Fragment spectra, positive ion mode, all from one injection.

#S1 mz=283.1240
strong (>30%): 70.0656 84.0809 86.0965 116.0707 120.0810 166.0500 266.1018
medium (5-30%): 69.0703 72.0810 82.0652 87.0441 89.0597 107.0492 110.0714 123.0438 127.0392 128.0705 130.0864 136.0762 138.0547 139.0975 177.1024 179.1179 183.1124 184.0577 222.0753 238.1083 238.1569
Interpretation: By mass alone: 136.0762 C8H10NO+, 130.0864 C6H12NO2+, 120.0810 C8H10N+, 116.0707 C5H10NO2+, 86.0965 C5H12N+, 84.0809 C5H10N+, 82.0652 C5H8N+, 72.0810 C4H10N+, 70.0656 C4H8N+, 69.0703 C5H9+. It comes off at 1.0 min.

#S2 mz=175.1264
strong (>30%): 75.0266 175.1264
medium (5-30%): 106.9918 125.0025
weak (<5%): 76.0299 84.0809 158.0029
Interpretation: Ion C8H19N2S+, likely [M+H]+ of C8H18N2S; structure open. It comes off at 1.0 min.
Fragment ions: 175.1264 precursor; 75.0266 C3H7S+ (loss of C5H12N2)
Chance of each structure for C8H18N2S [M+H]+: N-(2-methylsulfanylethyl)piperidin-4-amine, CSCCNC1CCNCC1, p=0.39; none of these, p=0.61

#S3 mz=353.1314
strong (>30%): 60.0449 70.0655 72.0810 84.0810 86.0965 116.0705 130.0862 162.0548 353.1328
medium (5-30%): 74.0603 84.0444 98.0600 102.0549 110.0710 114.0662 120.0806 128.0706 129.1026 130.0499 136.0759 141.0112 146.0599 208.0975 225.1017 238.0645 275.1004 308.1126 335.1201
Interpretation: Mass differences fit H2O to 335.1201. By mass alone: 136.0759 C8H10NO+, 130.0499 C5H8NO3+, 129.1026 C6H13N2O+, 128.0706 C6H10NO2+, 120.0806 C8H10N+, 116.0705 C5H10NO2+, 114.0662 C4H8N3O+, 110.0710 C5H8N3+, 102.0549 C4H8NO2+, 86.0965 C5H12N+, 84.0810 C5H10N+, 84.0444 C4H6NO+, 74.0603 C3H8NO+, 72.0810 C4H10N+, 70.0655 C4H8N+, 60.0449 C2H6NO+. Ranked ion formulas (unconfirmed): C20H21N2O2S+ (90% of fragment height); C11H21N4O9+ (89% of fragment height); C14H22N2NaO7+ (89% of fragment height). It comes off at 1.1 min.

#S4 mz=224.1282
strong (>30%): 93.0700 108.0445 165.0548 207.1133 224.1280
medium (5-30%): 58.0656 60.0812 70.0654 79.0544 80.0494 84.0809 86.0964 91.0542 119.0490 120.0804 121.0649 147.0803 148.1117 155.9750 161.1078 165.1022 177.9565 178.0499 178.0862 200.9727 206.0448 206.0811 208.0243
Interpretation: Best ion formula, uncertain: C12H18NO3+. This scan alone may not settle the call. It comes off at 1.1 min.
Fragment ions: 224.1280 precursor; 178.0862 C10H12NO2+ (loss of C2H6O); 165.0548 C9H9O3+ (loss of C3H9N); 148.1117 C10H14N+ (loss of C2H4O3); 147.0803 C10H11O+ (loss of C2H7NO2); 121.0649 C8H9O+ (loss of C4H9NO2); 120.0804 C8H10N+ (loss of C4H8O3); 119.0490 C8H7O+ (loss of C4H11NO2); 108.0445 C6H6NO+ (loss of C6H12O2); 93.0700 C7H9+ (loss of C5H9NO3); 91.0542 C7H7+ (loss of C5H11NO3); 86.0964 C5H12N+ (loss of C7H6O3); 84.0809 C5H10N+ (loss of C7H8O3); 80.0494 C5H6N+ (loss of C7H12O3); 79.0544 C6H7+ (loss of C6H11NO3); 70.0654 C4H8N+ (loss of C8H10O3); 60.0812 C3H10N+ (loss of C9H8O3); 58.0656 C3H8N+ (loss of C9H10O3)

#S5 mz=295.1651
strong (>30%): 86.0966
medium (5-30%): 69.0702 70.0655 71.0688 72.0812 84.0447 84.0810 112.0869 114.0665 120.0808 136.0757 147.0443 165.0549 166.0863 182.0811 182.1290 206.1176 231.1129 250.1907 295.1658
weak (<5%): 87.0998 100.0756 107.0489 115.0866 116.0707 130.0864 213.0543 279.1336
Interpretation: Likely H-Leu-Tyr-OH, CC(C)CC(N)C(=O)NC(Cc1ccc(O)cc1)C(=O)O or a close isomer (C15H22N2O4, [M+H]+). It comes off at 1.1 min.
Fragment ions: 295.1658 precursor; 231.1129 C13H15N2O2+ (loss of C2H8O2); 206.1176 C12H16NO2+ (loss of C3H7NO2); 182.0811 C9H12NO3+ (loss of C6H11NO); 166.0863 C9H12NO2+ (loss of C6H11NO2); 165.0549 C9H9O3+ (loss of C6H14N2O); 147.0443 C9H7O2+ (loss of C6H16N2O2); 136.0757 C8H10NO+ (loss of C7H13NO3); 130.0864 C6H12NO2+ (loss of C9H11NO2); 120.0808 C8H10N+ (loss of C7H13NO4); 86.0966 C5H12N+; 84.0810 C5H10N+; 84.0447 C4H6NO+; 72.0812 C4H10N+; 70.0655 C4H8N+; 69.0702 C5H9+
Chance of each structure for C15H22N2O4 [M+H]+: H-Leu-Tyr-OH, CC(C)CC(N)C(=O)NC(Cc1ccc(O)cc1)C(=O)O, p=0.30; Ile-Tyr, CCC(C)C(N)C(=O)NC(Cc1ccc(O)cc1)C(=O)O, p=0.09; none of these, p=0.61

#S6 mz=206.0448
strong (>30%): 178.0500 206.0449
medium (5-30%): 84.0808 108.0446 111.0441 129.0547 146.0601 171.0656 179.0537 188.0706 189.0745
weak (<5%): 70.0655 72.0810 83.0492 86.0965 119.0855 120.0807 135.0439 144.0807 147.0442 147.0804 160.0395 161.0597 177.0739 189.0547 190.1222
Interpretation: [M+H]+ of C10H7NO4, probably xanthurenic acid, O=C(O)c1cc(O)c2cccc(O)c2n1. It comes off at 1.1 min.
Fragment ions: 206.0449 precursor; 178.0500 C9H8NO3+ (loss of CO); 108.0446 C6H6NO+ (loss of C4H2O3)
Chance of each structure for C10H7NO4 [M+H]+: xanthurenic acid, O=C(O)c1cc(O)c2cccc(O)c2n1, p=0.71; none of these, p=0.29

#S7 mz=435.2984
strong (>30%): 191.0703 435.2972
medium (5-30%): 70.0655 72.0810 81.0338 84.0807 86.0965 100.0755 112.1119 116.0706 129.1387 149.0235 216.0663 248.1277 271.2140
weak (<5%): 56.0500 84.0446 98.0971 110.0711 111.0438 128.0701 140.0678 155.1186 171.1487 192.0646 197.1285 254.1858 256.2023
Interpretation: Best ion formula, uncertain: C23H39N4O4+. This scan alone may not settle the call. It comes off at 1.1 min.
Fragment ions: 435.2972 precursor; 256.2023 C13H26N3O2+ (loss of C10H13NO2); 248.1277 C14H18NO3+ (loss of C9H21N3O); 216.0663 C12H10NO3+; 197.1285 C10H17N2O2+; 192.0646 C10H10NO3+; 191.0703 C11H11O3+; 155.1186 C8H15N2O+; 149.0235 C8H5O3+; 129.1387 C7H17N2+; 116.0706 C5H10NO2+; 112.1119 C7H14N+; 111.0438 C6H7O2+; 100.0755 C5H10NO+; 86.0965 C5H12N+; 84.0807 C5H10N+; 84.0446 C4H6NO+; 81.0338 C5H5O+; 72.0810 C4H10N+; 70.0655 C4H8N+

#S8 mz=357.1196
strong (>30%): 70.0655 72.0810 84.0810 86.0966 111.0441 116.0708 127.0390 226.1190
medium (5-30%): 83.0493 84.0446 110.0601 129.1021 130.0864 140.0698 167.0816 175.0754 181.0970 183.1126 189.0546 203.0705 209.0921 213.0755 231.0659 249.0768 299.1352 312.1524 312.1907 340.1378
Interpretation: Ranked ion formulas (unconfirmed): C17H17N4O5+ (90% of fragment height). Top candidate: [M+H]+ of C17H16N4O5. Under C17H17N4O5+: assigned ions: 213.0755 C10H13O5+, 209.0921 C10H13N2O3+, 203.0705 C12H11O3+, 189.0546 C11H9O3+, 181.0970 C9H13N2O2+, 175.0754 C11H11O2+, 167.0816 C8H11N2O2+, 140.0698 C7H10NO2+, 127.0390 C6H7O3+, 116.0708 C5H10NO2+, 111.0441 C6H7O2+, 110.0601 C6H8NO+, 84.0810 C5H10N+, 84.0446 C4H6NO+, 83.0493 C5H7O+, 72.0810 C4H10N+, 70.0655 C4H8N+. It comes off at 1.1 min.

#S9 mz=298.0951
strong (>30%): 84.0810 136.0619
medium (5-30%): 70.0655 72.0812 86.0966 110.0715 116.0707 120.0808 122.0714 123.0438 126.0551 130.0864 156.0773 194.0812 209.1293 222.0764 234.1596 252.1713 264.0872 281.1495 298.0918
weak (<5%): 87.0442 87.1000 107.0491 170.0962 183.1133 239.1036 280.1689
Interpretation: [M+H]+ of C11H15N5O3S, probably 5'-methylthioadenosine, CSCC1OC(n2cnc3c(N)ncnc32)C(O)C1O. Class: 5'-deoxyribonucleosides. It comes off at 1.1 min.
Fragment ions: 183.1133 C9H15N2O2+ (loss of C2HN3OS); 156.0773 C6H10N3O2+ (loss of C5H6N2OS); 136.0619 C5H6N5+ protonated adenine; 130.0864 C6H12NO2+ (loss of C5H4N4OS); 126.0551 C6H8NO2+ (loss of C5H8N4OS); 123.0438 C7H7O2+ (loss of C4H9N5OS); 122.0714 C6H8N3+ (loss of C5H8N2O3S); 120.0808 C8H10N+ (loss of C3H6N4O3S); 116.0707 C5H10NO2+ (loss of C6H6N4OS); 110.0715 C5H8N3+ (loss of C6H8N2O3S); 107.0491 C7H7O+ (loss of C4H9N5O2S); 86.0966 C5H12N+; 84.0810 C5H10N+; 72.0812 C4H10N+; 70.0655 C4H8N+
Chance of each structure for C11H15N5O3S [M+H]+: 5'-methylthioadenosine, CSCC1OC(n2cnc3c(N)ncnc32)C(O)C1O, p=0.79; none of these, p=0.21

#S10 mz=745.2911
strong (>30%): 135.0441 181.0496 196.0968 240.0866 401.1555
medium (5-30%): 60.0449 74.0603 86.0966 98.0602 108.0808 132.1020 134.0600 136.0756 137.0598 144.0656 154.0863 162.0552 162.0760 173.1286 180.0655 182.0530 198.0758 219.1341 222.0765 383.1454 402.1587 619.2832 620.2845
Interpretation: By mass alone: 173.1286 C8H17N2O2+, 154.0863 C8H12NO2+, 144.0656 C6H10NO3+, 132.1020 C6H14NO2+, 108.0808 C7H10N+, 98.0602 C5H8NO+, 86.0966 C5H12N+, 74.0603 C3H8NO+, 60.0449 C2H6NO+. It comes off at 1.1 min.

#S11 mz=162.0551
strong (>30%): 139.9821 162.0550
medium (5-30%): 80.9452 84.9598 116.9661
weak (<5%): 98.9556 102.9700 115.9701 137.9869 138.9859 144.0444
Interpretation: Probably not a sample metabolite as such: magnesium adduct ion, MgC3H12N3OS+. It comes off at 1.1 min.

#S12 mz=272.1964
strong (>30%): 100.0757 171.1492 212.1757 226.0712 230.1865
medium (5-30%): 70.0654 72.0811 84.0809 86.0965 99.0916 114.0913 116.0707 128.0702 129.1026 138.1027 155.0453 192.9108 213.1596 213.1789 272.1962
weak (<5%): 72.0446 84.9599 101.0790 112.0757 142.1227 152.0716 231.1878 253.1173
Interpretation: Tentatively N-[4-[3-acetamidopropyl(acetyl)amino]butyl]acetamide, CC(=O)NCCCCN(CCCNC(C)=O)C(C)=O (C13H25N3O3, [M+H]+). It comes off at 1.1 min.
Fragment ions: 272.1962 precursor; 230.1865 C11H24N3O2+ (loss of C2H2O); 213.1596 C11H21N2O2+ (loss of C2H5NO); 212.1757 C11H22N3O+ (loss of C2H4O2); 171.1492 C9H19N2O+ (loss of C4H7NO2); 138.1027 C7H12N3+ (loss of C6H14O3); 129.1026 C6H13N2O+ (loss of C7H13NO2); 128.0702 C6H10NO2+ (loss of C7H16N2O); 116.0707 C5H10NO2+ (loss of C8H16N2O); 114.0913 C6H12NO+ (loss of C7H14N2O2); 100.0757 C5H10NO+ (loss of C8H16N2O2); 99.0916 C5H11N2+ (loss of C8H15NO3); 86.0965 C5H12N+ (loss of C8H14N2O3); 84.0809 C5H10N+ (loss of C8H16N2O3); 72.0811 C4H10N+; 70.0654 C4H8N+
Chance of each structure for C13H25N3O3 [M+H]+: N-[4-[3-acetamidopropyl(acetyl)amino]butyl]acetamide, CC(=O)NCCCCN(CCCNC(C)=O)C(C)=O, p=0.54; none of these, p=0.46

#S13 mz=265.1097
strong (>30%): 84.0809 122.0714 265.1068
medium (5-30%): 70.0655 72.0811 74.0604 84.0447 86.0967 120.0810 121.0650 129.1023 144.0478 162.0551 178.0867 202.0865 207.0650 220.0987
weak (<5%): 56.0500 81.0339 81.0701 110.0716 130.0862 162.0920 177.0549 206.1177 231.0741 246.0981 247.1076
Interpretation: By mass alone: 121.0650 C8H9O+, 120.0810 C8H10N+, 86.0967 C5H12N+, 84.0809 C5H10N+, 84.0447 C4H6NO+, 74.0604 C3H8NO+, 72.0811 C4H10N+, 70.0655 C4H8N+. It comes off at 1.1 min.

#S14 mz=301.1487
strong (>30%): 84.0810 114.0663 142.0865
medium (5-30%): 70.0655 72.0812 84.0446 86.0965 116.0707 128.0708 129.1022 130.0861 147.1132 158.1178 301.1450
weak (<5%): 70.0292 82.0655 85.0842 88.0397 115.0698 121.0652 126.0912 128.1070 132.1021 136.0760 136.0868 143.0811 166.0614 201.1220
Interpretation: Ion C12H21N4O5+, likely [M+H]+ of C12H20N4O5; structure open. It comes off at 1.1 min.
Fragment ions: 158.1178 C8H16NO2+ (loss of C4H5N3O3); 147.1132 C6H15N2O2+ (loss of C6H6N2O3); 142.0865 C7H12NO2+ (loss of C5H9N3O3); 130.0861 C6H12NO2+ (loss of C6H9N3O3); 129.1022 C6H13N2O+ (loss of C6H8N2O4); 128.0708 C6H10NO2+ (loss of C6H11N3O3); 114.0663 C4H8N3O+ (loss of C8H13NO4); 88.0397 C3H6NO2+; 86.0965 C5H12N+; 84.0810 C5H10N+; 84.0446 C4H6NO+; 72.0812 C4H10N+; 70.0655 C4H8N+

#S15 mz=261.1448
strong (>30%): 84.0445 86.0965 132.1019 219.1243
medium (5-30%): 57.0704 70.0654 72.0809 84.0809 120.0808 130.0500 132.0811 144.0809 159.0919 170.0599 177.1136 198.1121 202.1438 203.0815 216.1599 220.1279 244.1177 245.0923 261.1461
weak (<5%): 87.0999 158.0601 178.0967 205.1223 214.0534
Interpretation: Tentatively gamma-Glutamylleucine, CC(C)CC(NC(=O)CCC(N)C(=O)O)C(=O)O or a related isomer (C11H20N2O5, [M+H]+). It comes off at 1.2 min.
Fragment ions: 261.1461 precursor; 244.1177 C11H18NO5+ (loss of NH3); 202.1438 C10H20NO3+ (loss of CHNO2); 198.1121 C10H16NO3+ (loss of CH5NO2); 159.0919 C10H11N2+ (loss of CH10O5); 158.0601 C10H8NO+ (loss of CH13NO4); 144.0809 C10H10N+ (loss of CH11NO5); 132.1019 C6H14NO2+ (loss of C5H7NO3); 132.0811 C9H10N+ (loss of C2H11NO5); 130.0500 C5H8NO3+ (loss of C6H13NO2); 120.0808 C8H10N+ (loss of C3H11NO5); 86.0965 C5H12N+ (loss of C6H9NO5); 84.0809 C5H10N+ (loss of C6H11NO5); 84.0445 C4H6NO+ (loss of C7H15NO4); 72.0809 C4H10N+ (loss of C7H11NO5); 70.0654 C4H8N+ (loss of C7H13NO5); 57.0704 C4H9+
Chance of each structure for C11H20N2O5 [M+H]+: gamma-Glutamylleucine, CC(C)CC(NC(=O)CCC(N)C(=O)O)C(=O)O, p=0.32; gamma-Glu-Ile, CCC(C)C(NC(=O)CCC(N)C(=O)O)C(=O)O, p=0.15; 2-[[(4S)-4-amino-4-carboxybutanoyl]amino]hexanoic acid, CCCCC(NC(=O)CCC(N)C(=O)O)C(=O)O, p=0.03; none of these, p=0.50

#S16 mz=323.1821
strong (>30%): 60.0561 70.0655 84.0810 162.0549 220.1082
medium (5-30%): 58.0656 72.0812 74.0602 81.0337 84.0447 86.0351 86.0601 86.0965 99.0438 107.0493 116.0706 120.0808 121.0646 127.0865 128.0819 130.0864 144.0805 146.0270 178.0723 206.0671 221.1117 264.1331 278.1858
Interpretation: Best ion formula, uncertain: C13H27N2O7+. This ion alone may not settle the call. It comes off at 1.2 min.
Fragment ions: 162.0549 C9H8NO2+ (loss of C4H19NO5); 144.0805 C10H10N+ (loss of C3H17NO7); 130.0864 C6H12NO2+ (loss of C7H15NO5); 127.0865 C6H11N2O+ (loss of C7H16O6); 121.0646 C8H9O+; 120.0808 C8H10N+; 116.0706 C5H10NO2+; 107.0493 C7H7O+; 99.0438 C5H7O2+; 86.0965 C5H12N+; 86.0601 C4H8NO+; 84.0810 C5H10N+; 84.0447 C4H6NO+; 81.0337 C5H5O+; 74.0602 C3H8NO+; 72.0812 C4H10N+; 70.0655 C4H8N+; 58.0656 C3H8N+

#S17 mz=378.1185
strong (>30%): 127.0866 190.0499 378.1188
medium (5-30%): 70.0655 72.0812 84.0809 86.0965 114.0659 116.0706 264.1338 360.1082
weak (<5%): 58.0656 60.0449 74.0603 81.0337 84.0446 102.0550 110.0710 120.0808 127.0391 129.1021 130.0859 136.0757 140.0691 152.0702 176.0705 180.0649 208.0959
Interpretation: Mass differences fit H2O to 360.1082. By mass alone: 120.0808 C8H10N+, 116.0706 C5H10NO2+, 114.0659 C4H8N3O+, 86.0965 C5H12N+, 84.0809 C5H10N+, 72.0812 C4H10N+, 70.0655 C4H8N+. It comes off at 1.2 min.

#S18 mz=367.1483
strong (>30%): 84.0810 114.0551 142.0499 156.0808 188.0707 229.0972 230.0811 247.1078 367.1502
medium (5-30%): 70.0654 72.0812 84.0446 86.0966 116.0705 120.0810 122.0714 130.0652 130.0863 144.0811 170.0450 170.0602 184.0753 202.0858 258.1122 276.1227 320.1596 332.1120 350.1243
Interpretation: Ion C17H23N2O7+, likely [M+H]+ of C17H22N2O7; structure open. It comes off at 1.2 min.
Fragment ions: 367.1502 precursor; 350.1243 C17H20NO7+ (loss of NH3); 332.1120 C17H18NO6+ (loss of H2O + NH3); 276.1227 C15H18NO4+ (loss of C2H5NO3); 258.1122 C15H16NO3+ (loss of C2H7NO4); 247.1078 C13H15N2O3+ (loss of C4H8O4); 230.0811 C13H12NO3+ (loss of C4H11NO4); 229.0972 C13H13N2O2+ (loss of C4H10O5); 202.0858 C12H12NO2+ (loss of C5H11NO5); 188.0707 C11H10NO2+ (loss of C6H13NO5); 184.0753 C12H10NO+ (loss of C5H13NO6); 170.0602 C11H8NO+ (loss of C6H15NO6); 170.0450 C7H8NO4+ (loss of C10H15NO3); 156.0808 C11H10N+; 144.0811 C10H10N+; 142.0499 C6H8NO3+; 130.0863 C6H12NO2+; 130.0652 C9H8N+; 120.0810 C8H10N+; 116.0705 C5H10NO2+; 114.0551 C5H8NO2+; 86.0966 C5H12N+; 84.0810 C5H10N+; 84.0446 C4H6NO+; 72.0812 C4H10N+; 70.0654 C4H8N+

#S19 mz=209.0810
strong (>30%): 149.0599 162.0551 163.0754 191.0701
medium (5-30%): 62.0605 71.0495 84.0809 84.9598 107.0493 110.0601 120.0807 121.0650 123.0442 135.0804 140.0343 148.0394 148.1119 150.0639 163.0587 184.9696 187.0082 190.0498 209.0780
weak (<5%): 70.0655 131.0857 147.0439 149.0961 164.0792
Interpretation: Ion C11H13O4+, likely [M+H]+ of C11H12O4; structure open. It comes off at 1.2 min.
Fragment ions: 191.0701 C11H11O3+ (loss of H2O); 163.0754 C10H11O2+ (loss of CH2O2); 149.0599 C9H9O2+ (loss of C2H4O2); 135.0804 C9H11O+ (loss of C2H2O3); 123.0442 C7H7O2+ (loss of C4H6O2); 121.0650 C8H9O+ (loss of C3H4O3); 107.0493 C7H7O+ (loss of C4H6O3); 71.0495 C4H7O+ (loss of C7H6O3)
Chance of each structure for C11H12O4 [M+H]+: 5-(3,4-Dihydroxybenzyl)-4,5-dihydrofuran-2(3H)-one, O=C1CCC(Cc2ccc(O)c(O)c2)O1, p=0.25; 5-(3',5'-dihydroxyphenyl)-gamma-valerolactone, O=C1CCC(Cc2cc(O)cc(O)c2)O1, p=0.08; none of these, p=0.67

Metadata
Sample origin: Mus musculus
Acquired on: Q Exactive
Study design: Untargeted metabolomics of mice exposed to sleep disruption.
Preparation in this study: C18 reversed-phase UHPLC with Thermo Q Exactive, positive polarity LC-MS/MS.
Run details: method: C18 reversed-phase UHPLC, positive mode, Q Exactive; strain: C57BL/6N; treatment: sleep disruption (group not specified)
Dataset: ONR MouseStudy
Keywords: Sleep disruption
